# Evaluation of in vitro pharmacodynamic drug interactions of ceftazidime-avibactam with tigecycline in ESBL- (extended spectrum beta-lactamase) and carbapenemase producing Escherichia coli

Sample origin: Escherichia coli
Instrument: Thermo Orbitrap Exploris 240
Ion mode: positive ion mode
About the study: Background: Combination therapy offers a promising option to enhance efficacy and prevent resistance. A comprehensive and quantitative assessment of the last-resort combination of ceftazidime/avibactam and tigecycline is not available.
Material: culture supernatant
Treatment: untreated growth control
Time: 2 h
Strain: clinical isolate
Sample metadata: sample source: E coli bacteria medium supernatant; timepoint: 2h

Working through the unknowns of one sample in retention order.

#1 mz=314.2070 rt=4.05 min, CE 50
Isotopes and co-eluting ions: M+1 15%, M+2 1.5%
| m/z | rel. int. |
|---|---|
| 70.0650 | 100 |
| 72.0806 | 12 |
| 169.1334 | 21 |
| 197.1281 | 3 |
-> Tentatively Pro-Val-Val, CC(C)C(NC(=O)C(NC(=O)C1CCCN1)C(C)C)C(=O)O or a related isomer (C15H27N3O4, [M+H]+). (p = 0.67).
Peak formulas, by exact mass: 70.0650 = C4H8N+; 72.0806 = C4H10N+; 169.1334 = C9H17N2O+
Structure candidates for C15H27N3O4 [M+H]+, most likely first: 67% Pro-Val-Val, CC(C)C(NC(=O)C(NC(=O)C1CCCN1)C(C)C)C(=O)O; 33% none of these

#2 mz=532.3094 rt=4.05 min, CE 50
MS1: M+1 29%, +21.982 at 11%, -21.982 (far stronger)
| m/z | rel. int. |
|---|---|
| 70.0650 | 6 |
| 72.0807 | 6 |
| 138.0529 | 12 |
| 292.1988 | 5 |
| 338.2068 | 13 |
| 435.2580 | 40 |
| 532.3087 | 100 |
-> Tentatively CC(C)C(N)C(=O)NC(C(=O)NC(C(=O)N1CCCC1C(=O)N1CCCC1C(=O)O)C(C)C)C(C)C or a related isomer (C25H43N5O6, [M+Na]+). Class: Polypeptides. (p = 0.56).
Peak formulas, by exact mass: 70.0650 = C4H8N+; 72.0807 = C4H10N+; 138.0529 = C5H9NNaO2+; 292.1988 = C14H27N3NaO2+; 338.2068 = C17H28N3O4+; 435.2580 = C20H36N4NaO5+; 532.3087 = precursor
Structure candidates for C25H43N5O6 [M+Na]+, most likely first: 56% CC(C)C(N)C(=O)NC(C(=O)NC(C(=O)N1CCCC1C(=O)N1CCCC1C(=O)O)C(C)C)C(C)C; 4% CCC(C)C(NC(=O)C(C)N)C(=O)NC(CC(C)C)C(=O)N1CCCC1C(=O)N1CCCC1C(=O)O; 40% none of these

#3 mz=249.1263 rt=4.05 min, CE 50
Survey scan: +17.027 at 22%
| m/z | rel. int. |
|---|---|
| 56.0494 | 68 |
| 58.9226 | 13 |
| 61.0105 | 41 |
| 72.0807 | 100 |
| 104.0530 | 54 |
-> Ion C10H21N2O3S+, likely [M+H]+ of C10H20N2O3S; structure open. Class: Carboxylic acids and derivatives. (p = 1.00).
Peak formulas, by exact mass: 56.0494 = C3H6N+; 61.0105 = C2H5S+; 72.0807 = C4H10N+; 104.0530 = C4H10NS+
Structure candidates for C10H20N2O3S [M+H]+, most likely first: 13% met-val, CSCCC(N)C(=O)NC(C(=O)O)C(C)C; 87% none of these

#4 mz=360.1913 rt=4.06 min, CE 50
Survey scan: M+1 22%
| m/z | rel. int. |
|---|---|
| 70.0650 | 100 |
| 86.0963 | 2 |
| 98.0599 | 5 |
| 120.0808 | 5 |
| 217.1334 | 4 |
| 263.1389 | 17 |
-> [M+H]+ of C19H25N3O4; probably Pro-Pro-Phe, O=C(O)C(Cc1ccccc1)NC(=O)C1CCCN1C(=O)C1CCCN1 or a near isomer. (p = 0.73).
Peak formulas, by exact mass: 70.0650 = C4H8N+; 98.0599 = C5H8NO+; 120.0808 = C8H10N+; 263.1389 = C14H19N2O3+
Structure candidates for C19H25N3O4 [M+H]+, most likely first: 73% Pro-Pro-Phe, O=C(O)C(Cc1ccccc1)NC(=O)C1CCCN1C(=O)C1CCCN1; 27% none of these

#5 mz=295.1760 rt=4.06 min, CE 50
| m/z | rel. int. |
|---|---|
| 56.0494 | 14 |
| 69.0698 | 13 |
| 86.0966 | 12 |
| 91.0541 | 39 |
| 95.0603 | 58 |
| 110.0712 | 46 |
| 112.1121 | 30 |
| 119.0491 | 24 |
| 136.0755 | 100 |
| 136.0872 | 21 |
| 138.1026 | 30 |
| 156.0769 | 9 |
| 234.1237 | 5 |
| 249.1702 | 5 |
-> Ion formula probably C14H23N4O3+. (p = 0.64) The spectrum may be mixed.
Peak formulas, by exact mass: 56.0494 = C3H6N+; 69.0698 = C5H9+; 86.0966 = C5H12N+; 91.0541 = C7H7+; 95.0603 = C5H7N2+; 110.0712 = C5H8N3+; 112.1121 = C7H14N+; 119.0491 = C8H7O+; 136.0755 = C8H10NO+; 136.0872 = C7H10N3+; 138.1026 = C7H12N3+; 156.0769 = C6H10N3O2+; 234.1237 = C12H16N3O2+; 249.1702 = C13H21N4O+

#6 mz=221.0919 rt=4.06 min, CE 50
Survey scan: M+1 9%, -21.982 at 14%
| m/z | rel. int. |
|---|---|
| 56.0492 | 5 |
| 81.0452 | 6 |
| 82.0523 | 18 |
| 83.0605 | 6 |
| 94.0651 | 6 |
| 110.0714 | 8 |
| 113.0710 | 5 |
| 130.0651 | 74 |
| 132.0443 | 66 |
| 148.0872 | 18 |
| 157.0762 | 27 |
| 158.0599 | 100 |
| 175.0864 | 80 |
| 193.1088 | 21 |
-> Tentatively Oxindolylalanine, NC(CC1C(=O)Nc2ccccc21)C(=O)O (C11H12N2O3, [M+H]+). (p = 0.58).
Peak formulas, by exact mass: 56.0492 = C3H6N+; 81.0452 = C4H5N2+; 83.0605 = C4H7N2+; 94.0651 = C6H8N+; 113.0710 = C5H9N2O+; 130.0651 = C9H8N+; 132.0443 = C8H6NO+; 148.0872 = C10H12O+•; 157.0762 = C10H9N2+; 158.0599 = C10H8NO+; 175.0864 = C10H11N2O+
Structure candidates for C11H12N2O3 [M+H]+, most likely first: 58% Oxindolylalanine, NC(CC1C(=O)Nc2ccccc21)C(=O)O; 6% O=C(O)C1CC2c3ccccc3NOC2N1; 5% O=C(O)C1CC2(O)c3ccccc3NC2N1; 31% none of these

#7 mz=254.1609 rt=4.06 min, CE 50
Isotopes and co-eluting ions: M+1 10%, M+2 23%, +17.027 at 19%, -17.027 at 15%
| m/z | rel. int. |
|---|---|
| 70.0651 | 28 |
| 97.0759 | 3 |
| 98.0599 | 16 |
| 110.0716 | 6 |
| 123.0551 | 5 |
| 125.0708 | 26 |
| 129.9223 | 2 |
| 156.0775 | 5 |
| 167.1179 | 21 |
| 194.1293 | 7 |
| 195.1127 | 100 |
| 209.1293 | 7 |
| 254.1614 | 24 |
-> Tentatively Verpacamide A, NC(N)=NCCCC1NC(=O)C2CCCN2C1=O or a related isomer (C11H19N5O2, [M+H]+). Class: Carboxylic acids and derivatives. (p = 0.57).
Peak formulas, by exact mass: 70.0651 = C4H8N+; 98.0599 = C5H8NO+; 110.0716 = C5H8N3+; 123.0551 = C6H7N2O+; 125.0708 = C6H9N2O+; 156.0775 = C6H10N3O2+; 167.1179 = C9H15N2O+; 194.1293 = C10H16N3O+; 195.1127 = C10H15N2O2+; 254.1614 = precursor
Structure candidates for C11H19N5O2 [M+H]+, most likely first: 57% Verpacamide A, NC(N)=NCCCC1NC(=O)C2CCCN2C1=O; 43% none of these

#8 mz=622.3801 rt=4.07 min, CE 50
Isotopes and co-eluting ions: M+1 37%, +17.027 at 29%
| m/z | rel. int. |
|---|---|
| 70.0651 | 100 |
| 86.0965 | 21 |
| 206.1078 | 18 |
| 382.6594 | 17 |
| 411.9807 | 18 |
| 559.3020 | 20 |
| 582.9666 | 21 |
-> Fragments with one fitting formula: 86.0965 C5H12N+, 70.0651 C4H8N+.

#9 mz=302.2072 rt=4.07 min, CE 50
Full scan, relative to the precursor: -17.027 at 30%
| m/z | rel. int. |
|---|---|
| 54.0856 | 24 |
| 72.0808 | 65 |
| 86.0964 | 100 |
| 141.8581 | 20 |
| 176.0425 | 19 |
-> Ion formula probably C14H28N3O4+. (p = 0.64).
Peak formulas, by exact mass: 72.0808 = C4H10N+; 86.0964 = C5H12N+
Structure candidates for C14H27N3O4 [M+H]+, most likely first: 28% Leu-Val-Ala, CC(C)CC(N)C(=O)NC(C(=O)NC(C)C(=O)O)C(C)C; 7% Val-Leu-Ala, CC(C)CC(NC(=O)C(N)C(C)C)C(=O)NC(C)C(=O)O; 4% Val-Ile-Ala, CCC(C)C(NC(=O)C(N)C(C)C)C(=O)NC(C)C(=O)O; 4% Leu-Ala-Val, CC(C)CC(N)C(=O)NC(C)C(=O)NC(C(=O)O)C(C)C; 4% Ile-Val-Ala, CCC(C)C(N)C(=O)NC(C(=O)NC(C)C(=O)O)C(C)C; 53% none of these

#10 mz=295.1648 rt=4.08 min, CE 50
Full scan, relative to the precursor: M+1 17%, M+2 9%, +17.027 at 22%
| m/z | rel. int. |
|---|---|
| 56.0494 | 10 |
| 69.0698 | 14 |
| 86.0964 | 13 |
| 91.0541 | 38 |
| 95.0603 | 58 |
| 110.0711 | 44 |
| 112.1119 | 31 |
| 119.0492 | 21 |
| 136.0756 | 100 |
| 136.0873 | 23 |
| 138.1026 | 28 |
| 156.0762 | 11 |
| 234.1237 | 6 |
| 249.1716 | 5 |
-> Tentatively H-Tyr-Ile-OH, CCC(C)C(NC(=O)C(N)Cc1ccc(O)cc1)C(=O)O or a related isomer (C15H22N2O4, [M+H]+). Class: Carboxylic acids and derivatives. (p = 0.61).
Peak formulas, by exact mass: 56.0494 = C3H6N+; 69.0698 = C5H9+; 86.0964 = C5H12N+; 91.0541 = C7H7+; 95.0603 = C5H7N2+; 112.1119 = C7H14N+; 119.0492 = C8H7O+; 136.0756 = C8H10NO+; 136.0873 = C9H12O+•
Structure candidates for C15H22N2O4 [M+H]+, most likely first: 25% H-Tyr-Ile-OH, CCC(C)C(NC(=O)C(N)Cc1ccc(O)cc1)C(=O)O; 7% H-Tyr-Leu-OH, CC(C)CC(NC(=O)C(N)Cc1ccc(O)cc1)C(=O)O; 68% none of these

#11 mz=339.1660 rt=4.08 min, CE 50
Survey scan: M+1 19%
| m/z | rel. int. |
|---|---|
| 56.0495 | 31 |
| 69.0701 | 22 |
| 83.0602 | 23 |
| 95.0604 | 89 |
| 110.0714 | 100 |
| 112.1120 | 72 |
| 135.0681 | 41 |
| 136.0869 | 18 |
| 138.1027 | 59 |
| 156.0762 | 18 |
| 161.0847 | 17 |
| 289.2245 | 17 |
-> Ion formula probably C15H23N4O5+. (p = 0.73).
Peak formulas, by exact mass: 56.0495 = C3H6N+; 69.0701 = C5H9+; 83.0602 = C4H7N2+; 95.0604 = C5H7N2+; 110.0714 = C5H8N3+; 112.1120 = C7H14N+; 135.0681 = C8H9NO+•; 136.0869 = C7H10N3+; 138.1027 = C7H12N3+; 156.0762 = C6H10N3O2+

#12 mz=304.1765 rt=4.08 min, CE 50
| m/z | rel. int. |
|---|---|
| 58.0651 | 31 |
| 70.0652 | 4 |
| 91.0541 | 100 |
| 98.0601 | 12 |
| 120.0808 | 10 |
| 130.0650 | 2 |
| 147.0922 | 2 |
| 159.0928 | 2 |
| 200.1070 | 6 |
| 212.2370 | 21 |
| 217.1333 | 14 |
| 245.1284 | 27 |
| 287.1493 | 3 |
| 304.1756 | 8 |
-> [M+H]+ of C15H21N5O2; probably N=C(N)NCCCC1NC(=O)C(Cc2ccccc2)NC1=O or a near isomer. (p = 0.76) The spectrum may be mixed.
Peak formulas, by exact mass: 58.0651 = C3H8N+; 70.0652 = C4H8N+; 91.0541 = C7H7+; 98.0601 = C5H8NO+; 120.0808 = C8H10N+; 200.1070 = C13H14NO+; 217.1333 = C13H17N2O+; 245.1284 = C14H17N2O2+; 304.1756 = precursor
Structure candidates for C15H21N5O2 [M+H]+, most likely first: 76% N=C(N)NCCCC1NC(=O)C(Cc2ccccc2)NC1=O; 24% none of these

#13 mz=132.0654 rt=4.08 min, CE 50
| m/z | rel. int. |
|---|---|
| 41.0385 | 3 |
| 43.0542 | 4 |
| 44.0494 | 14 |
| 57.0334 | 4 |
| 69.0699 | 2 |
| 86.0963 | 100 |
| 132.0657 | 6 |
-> The ion is C5H10NO3+. Much of the strong signal is not assigned to this ion. The spectrum may be mixed.

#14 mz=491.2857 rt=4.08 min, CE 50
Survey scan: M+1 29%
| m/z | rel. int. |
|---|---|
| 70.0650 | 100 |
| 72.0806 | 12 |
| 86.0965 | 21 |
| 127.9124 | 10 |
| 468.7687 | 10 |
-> Ion formula probably C25H39N4O6+. (p = 0.60).
Peak formulas, by exact mass: 70.0650 = C4H8N+; 72.0806 = C4H10N+; 86.0965 = C5H12N+

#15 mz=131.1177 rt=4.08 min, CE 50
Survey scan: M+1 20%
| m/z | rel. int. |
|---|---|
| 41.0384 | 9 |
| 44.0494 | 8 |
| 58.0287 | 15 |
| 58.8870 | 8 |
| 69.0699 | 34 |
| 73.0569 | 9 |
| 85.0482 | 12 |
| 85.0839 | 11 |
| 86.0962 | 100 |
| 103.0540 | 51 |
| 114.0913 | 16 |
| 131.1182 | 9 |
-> Losses from the precursor: NH3 to 114.0913, CH3NO to 86.0962. Fragments with one fitting formula: 114.0913 C6H12NO+, 86.0962 C5H12N+, 69.0699 C5H9+, 58.0287 C2H4NO+, 44.0494 C2H6N+, 41.0384 C3H5+.
